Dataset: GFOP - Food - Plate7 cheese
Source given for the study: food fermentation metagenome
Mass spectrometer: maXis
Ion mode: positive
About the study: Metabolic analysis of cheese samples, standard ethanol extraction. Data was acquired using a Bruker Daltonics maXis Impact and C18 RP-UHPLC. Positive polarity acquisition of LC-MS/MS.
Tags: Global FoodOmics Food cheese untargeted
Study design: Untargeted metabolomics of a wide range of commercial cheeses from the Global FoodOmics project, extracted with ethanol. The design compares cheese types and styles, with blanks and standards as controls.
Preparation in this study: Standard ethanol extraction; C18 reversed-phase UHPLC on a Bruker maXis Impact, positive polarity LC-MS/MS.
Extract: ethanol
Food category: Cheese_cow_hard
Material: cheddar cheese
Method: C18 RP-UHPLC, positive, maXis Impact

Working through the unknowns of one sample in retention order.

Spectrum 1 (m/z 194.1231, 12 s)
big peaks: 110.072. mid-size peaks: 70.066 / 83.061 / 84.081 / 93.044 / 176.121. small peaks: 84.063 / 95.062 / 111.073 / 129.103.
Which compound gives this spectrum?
Unknown.

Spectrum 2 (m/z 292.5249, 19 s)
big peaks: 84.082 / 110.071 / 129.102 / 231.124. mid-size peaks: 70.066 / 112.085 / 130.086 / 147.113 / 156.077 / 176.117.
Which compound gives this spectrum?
Fragments with one fitting formula: 70.066 C4H8N+. Commonly read as 70.066 (proline immonium), though other structures fit.

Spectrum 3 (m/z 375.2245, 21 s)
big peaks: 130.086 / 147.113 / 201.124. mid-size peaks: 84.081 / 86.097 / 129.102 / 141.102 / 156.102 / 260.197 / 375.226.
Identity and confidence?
[M+H]+ of C16H30N4O6; a weak lead is aspartylisoleucyllysine, CCC(C)C(NC(=O)C(N)CC(=O)O)C(=O)NC(CCCCN)C(=O)O or something close to it.
Structure candidates for C16H30N4O6 [M+H]+, most likely first: aspartylisoleucyllysine, CCC(C)C(NC(=O)C(N)CC(=O)O)C(=O)NC(CCCCN)C(=O)O (0.06) | aspartylleucyllysine, CC(C)CC(NC(=O)C(N)CC(=O)O)C(=O)NC(CCCCN)C(=O)O (0.04) | none of these (0.90)
Assigned peaks: m/z 84.081 C5H10N+ | m/z 86.097 C5H12N+ | m/z 129.102 C6H13N2O+ | m/z 130.086 C6H12NO2+ | m/z 141.102 C7H13N2O+ | m/z 147.113 C6H15N2O2+ | m/z 156.102 C8H14NO2+ | m/z 201.124 C9H17N2O3+ loss of C7H14N2O3 | m/z 260.197 C12H26N3O3+ loss of C4H5NO3 | m/z 375.226 C16H31N4O6+ precursor

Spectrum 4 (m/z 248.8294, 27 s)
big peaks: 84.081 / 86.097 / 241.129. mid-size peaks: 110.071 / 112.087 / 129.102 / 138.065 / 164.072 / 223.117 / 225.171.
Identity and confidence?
Unassigned.

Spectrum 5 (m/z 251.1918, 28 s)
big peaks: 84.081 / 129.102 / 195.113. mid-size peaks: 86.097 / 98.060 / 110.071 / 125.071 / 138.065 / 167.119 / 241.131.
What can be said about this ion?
Fragments with one fitting formula: 86.097 C5H12N+.

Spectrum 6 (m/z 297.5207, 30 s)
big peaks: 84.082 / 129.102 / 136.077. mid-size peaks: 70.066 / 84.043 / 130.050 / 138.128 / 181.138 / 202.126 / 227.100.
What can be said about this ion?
Unassigned.

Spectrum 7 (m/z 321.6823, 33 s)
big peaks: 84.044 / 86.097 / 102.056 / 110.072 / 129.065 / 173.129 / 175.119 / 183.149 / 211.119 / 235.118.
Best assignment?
Fragments with one fitting formula: 110.072 C5H8N3+, 84.044 C4H6NO+. Commonly read as 110.072 (histidine immonium), 84.044 (glutamate or glutamine fragment), though other structures fit.

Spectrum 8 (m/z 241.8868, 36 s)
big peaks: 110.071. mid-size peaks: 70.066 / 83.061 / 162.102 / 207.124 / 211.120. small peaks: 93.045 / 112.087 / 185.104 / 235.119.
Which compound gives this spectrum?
Unknown.

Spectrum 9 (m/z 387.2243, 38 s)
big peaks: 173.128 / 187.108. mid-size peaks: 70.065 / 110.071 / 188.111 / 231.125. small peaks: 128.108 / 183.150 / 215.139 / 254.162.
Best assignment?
Ion C17H31N4O6+, likely [M+H]+ of C17H30N4O6; structure open.
Assigned peaks: m/z 70.065 C4H8N+ | m/z 110.071 C5H8N3+ | m/z 128.108 C7H14NO+ | m/z 173.128 C8H17N2O2+ | m/z 187.108 C8H15N2O3+ | m/z 215.139 C10H19N2O3+ loss of C7H12N2O3 | m/z 231.125 C14H17NO2+•

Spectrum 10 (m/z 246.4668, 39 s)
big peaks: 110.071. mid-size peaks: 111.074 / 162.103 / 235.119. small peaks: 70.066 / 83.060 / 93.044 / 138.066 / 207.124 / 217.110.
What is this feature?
No annotation.

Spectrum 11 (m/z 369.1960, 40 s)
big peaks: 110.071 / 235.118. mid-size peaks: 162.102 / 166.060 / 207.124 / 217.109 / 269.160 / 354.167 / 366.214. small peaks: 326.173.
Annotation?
Fragments with one fitting formula: 162.102 C9H12N3+, 110.071 C5H8N3+. Commonly read as 110.071 (histidine immonium), though other structures fit.

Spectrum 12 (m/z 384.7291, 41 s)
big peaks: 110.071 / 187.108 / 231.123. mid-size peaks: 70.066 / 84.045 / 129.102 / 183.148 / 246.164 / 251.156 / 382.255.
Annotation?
Fragments with one fitting formula: 129.102 C6H13N2O+, 110.071 C5H8N3+, 70.066 C4H8N+. Commonly read as 110.071 (histidine immonium), 70.066 (proline immonium), though other structures fit.

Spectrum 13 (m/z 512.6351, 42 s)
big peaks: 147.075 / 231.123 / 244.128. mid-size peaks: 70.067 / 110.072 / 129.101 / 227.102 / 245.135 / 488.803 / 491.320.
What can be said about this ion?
Fragments with one fitting formula: 110.072 C5H8N3+. Commonly read as 110.072 (histidine immonium), though other structures fit.

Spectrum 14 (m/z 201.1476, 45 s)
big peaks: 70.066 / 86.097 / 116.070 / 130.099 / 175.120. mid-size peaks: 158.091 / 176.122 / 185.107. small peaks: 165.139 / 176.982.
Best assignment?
No annotation.

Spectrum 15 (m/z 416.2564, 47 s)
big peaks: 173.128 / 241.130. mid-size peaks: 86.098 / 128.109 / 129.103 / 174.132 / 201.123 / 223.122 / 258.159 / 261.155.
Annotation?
Fragments with one fitting formula: 173.128 C8H17N2O2+, 129.103 C6H13N2O+.

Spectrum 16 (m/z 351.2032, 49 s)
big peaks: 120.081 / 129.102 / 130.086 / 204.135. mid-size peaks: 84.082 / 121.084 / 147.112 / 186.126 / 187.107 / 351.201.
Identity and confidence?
Likely phenylalanylglycyllysine, NCCCCC(NC(=O)CNC(=O)C(N)Cc1ccccc1)C(=O)O or a close isomer (C17H26N4O4, [M+H]+). Likely class: Polypeptides.
Structure candidates for C17H26N4O4 [M+H]+, most likely first: phenylalanylglycyllysine, NCCCCC(NC(=O)CNC(=O)C(N)Cc1ccccc1)C(=O)O (0.75) | none of these (0.25)
Assigned peaks: m/z 84.082 C5H10N+ | m/z 120.081 C8H10N+ | m/z 129.102 C6H13N2O+ | m/z 130.086 C6H12NO2+ | m/z 147.112 C6H15N2O2+ | m/z 187.107 C8H15N2O3+ loss of C9H12N2O | m/z 204.135 C8H18N3O3+ loss of C9H9NO | m/z 351.201 C17H27N4O4+ precursor

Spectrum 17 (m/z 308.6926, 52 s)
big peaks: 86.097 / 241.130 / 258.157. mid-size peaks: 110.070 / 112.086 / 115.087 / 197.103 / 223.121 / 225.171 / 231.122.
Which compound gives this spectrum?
Fragments with one fitting formula: 86.097 C5H12N+. Commonly read as 86.097 (leucine or isoleucine immonium), though other structures fit.

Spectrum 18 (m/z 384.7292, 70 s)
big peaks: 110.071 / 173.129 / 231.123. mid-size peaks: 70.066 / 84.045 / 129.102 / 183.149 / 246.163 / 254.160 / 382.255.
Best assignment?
Fragments with one fitting formula: 129.102 C6H13N2O+, 110.071 C5H8N3+. Commonly read as 110.071 (histidine immonium), though other structures fit.

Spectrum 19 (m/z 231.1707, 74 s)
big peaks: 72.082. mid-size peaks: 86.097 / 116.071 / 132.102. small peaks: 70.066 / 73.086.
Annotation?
Ion C11H23N2O3+, likely [M+H]+ of C11H22N2O3; structure open. Likely class: Carboxylic acids and derivatives. A better scan would help confirm this.
Assigned peaks: m/z 72.082 C4H10N+ loss of C7H13NO3 | m/z 86.097 C5H12N+ loss of C6H11NO3 | m/z 116.071 C5H10NO2+ loss of C6H13NO | m/z 132.102 C6H14NO2+ loss of C5H9NO

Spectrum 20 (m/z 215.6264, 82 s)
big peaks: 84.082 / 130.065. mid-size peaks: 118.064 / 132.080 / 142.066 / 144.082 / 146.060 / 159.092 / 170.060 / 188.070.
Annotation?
No annotation.

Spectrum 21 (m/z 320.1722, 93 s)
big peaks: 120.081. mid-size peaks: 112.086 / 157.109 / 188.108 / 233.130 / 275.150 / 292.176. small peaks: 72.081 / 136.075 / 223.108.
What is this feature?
Candidate ion formulas, none certain: C15H22N5O3+ (63% of fragment height). Neutral losses: CH3NO to 275.150. Fragments with one fitting formula: 120.081 C8H10N+, 112.086 C5H10N3+, 72.081 C4H10N+. Commonly read as 120.081 (phenylalanine immonium), though other structures fit.

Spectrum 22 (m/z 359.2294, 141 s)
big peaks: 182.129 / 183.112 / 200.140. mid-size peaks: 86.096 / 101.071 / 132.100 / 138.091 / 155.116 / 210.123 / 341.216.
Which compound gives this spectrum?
[M+H]+ of C16H30N4O5; a weak lead is Gln-Val-Leu, CC(C)CC(NC(=O)C(NC(=O)C(N)CCC(N)=O)C(C)C)C(=O)O or something close to it. Likely class: Carboxylic acids and derivatives.
Structure candidates for C16H30N4O5 [M+H]+, most likely first: Gln-Val-Leu, CC(C)CC(NC(=O)C(NC(=O)C(N)CCC(N)=O)C(C)C)C(=O)O (0.37) | Gln-Val-Ile, CCC(C)C(NC(=O)C(NC(=O)C(N)CCC(N)=O)C(C)C)C(=O)O (0.11) | none of these (0.52)
Assigned peaks: m/z 86.096 C5H12N+ | m/z 101.071 C4H9N2O+ | m/z 138.091 C8H12NO+ | m/z 182.129 C9H16N3O+ loss of C7H15NO4 | m/z 183.112 C9H15N2O2+ loss of C7H16N2O3 | m/z 200.140 C9H18N3O2+ loss of C7H13NO3

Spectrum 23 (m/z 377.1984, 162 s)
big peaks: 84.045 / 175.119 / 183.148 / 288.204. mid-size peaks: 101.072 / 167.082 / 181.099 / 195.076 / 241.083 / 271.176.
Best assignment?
Fragments with one fitting formula: 167.082 C8H11N2O2+, 84.045 C4H6NO+. Commonly read as 84.045 (glutamate or glutamine fragment), though other structures fit.

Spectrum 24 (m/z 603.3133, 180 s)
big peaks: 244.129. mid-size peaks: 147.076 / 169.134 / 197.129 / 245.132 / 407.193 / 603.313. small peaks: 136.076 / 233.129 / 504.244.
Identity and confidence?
Likely CC(C)C(N)C(=O)N1CCCC1C(=O)NC(Cc1ccc(O)cc1)C(=O)N1CCCC1C(=O)NC(CCC(N)=O)C(=O)O or a close isomer (C29H42N6O8, [M+H]+). Likely class: Polypeptides.
Structure candidates for C29H42N6O8 [M+H]+, most likely first: CC(C)C(N)C(=O)N1CCCC1C(=O)NC(Cc1ccc(O)cc1)C(=O)N1CCCC1C(=O)NC(CCC(N)=O)C(=O)O (0.78) | none of these (0.22)
Assigned peaks: m/z 136.076 C8H10NO+ | m/z 147.076 C5H11N2O3+ | m/z 169.134 C9H17N2O+ | m/z 197.129 C10H17N2O2+ | m/z 233.129 C13H17N2O2+ | m/z 244.129 C10H18N3O4+ | m/z 407.193 C19H27N4O6+ loss of C10H16N2O2 | m/z 504.244 C24H34N5O7+ loss of C5H9NO | m/z 603.313 C29H43N6O8+ precursor

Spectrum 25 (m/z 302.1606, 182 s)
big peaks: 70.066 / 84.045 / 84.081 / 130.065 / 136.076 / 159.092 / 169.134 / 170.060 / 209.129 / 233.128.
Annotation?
Fragments with one fitting formula: 169.134 C9H17N2O+, 159.092 C10H11N2+, 136.076 C8H10NO+, 130.065 C9H8N+, 84.081 C5H10N+, 84.045 C4H6NO+. Commonly read as 159.092 (tryptophan immonium), 136.076 (tyrosine immonium), 130.065 (indole methylene), though other structures fit.

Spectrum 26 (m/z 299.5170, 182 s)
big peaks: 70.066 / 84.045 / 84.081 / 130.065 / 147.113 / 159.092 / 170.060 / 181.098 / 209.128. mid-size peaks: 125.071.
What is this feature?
Fragments with one fitting formula: 84.081 C5H10N+, 84.045 C4H6NO+. Commonly read as 84.081 (lysine or pipecolate immonium), 84.045 (glutamate or glutamine fragment), though other structures fit.

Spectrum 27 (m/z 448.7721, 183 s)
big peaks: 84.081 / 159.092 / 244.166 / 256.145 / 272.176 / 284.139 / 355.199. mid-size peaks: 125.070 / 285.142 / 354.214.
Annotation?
Fragments with one fitting formula: 159.092 C10H11N2+, 84.081 C5H10N+. Commonly read as 159.092 (tryptophan immonium), 84.081 (lysine or pipecolate immonium), though other structures fit.

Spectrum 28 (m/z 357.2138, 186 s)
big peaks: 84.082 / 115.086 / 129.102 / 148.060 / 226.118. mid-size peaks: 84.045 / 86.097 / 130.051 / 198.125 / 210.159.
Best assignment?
Ion C16H29N4O5+, likely [M+H]+ of C16H28N4O5; structure open.
Assigned peaks: m/z 84.045 C4H6NO+ | m/z 86.097 C5H12N+ | m/z 115.086 C5H11N2O+ | m/z 129.102 C6H13N2O+ | m/z 148.060 C5H10NO4+ | m/z 210.159 C11H20N3O+ loss of C5H9NO4 | m/z 226.118 C10H16N3O3+ loss of C6H13NO2

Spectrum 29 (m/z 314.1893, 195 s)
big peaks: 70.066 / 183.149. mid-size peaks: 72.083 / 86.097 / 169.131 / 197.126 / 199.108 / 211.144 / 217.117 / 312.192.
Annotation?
Fragments with one fitting formula: 86.097 C5H12N+, 70.066 C4H8N+. Commonly read as 86.097 (leucine or isoleucine immonium), 70.066 (proline immonium), though other structures fit.

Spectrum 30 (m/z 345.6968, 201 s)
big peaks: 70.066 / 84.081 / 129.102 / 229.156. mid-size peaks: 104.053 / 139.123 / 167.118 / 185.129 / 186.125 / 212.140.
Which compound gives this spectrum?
Fragments with one fitting formula: 139.123 C8H15N2+, 129.102 C6H13N2O+, 84.081 C5H10N+. Commonly read as 84.081 (lysine or pipecolate immonium), though other structures fit.
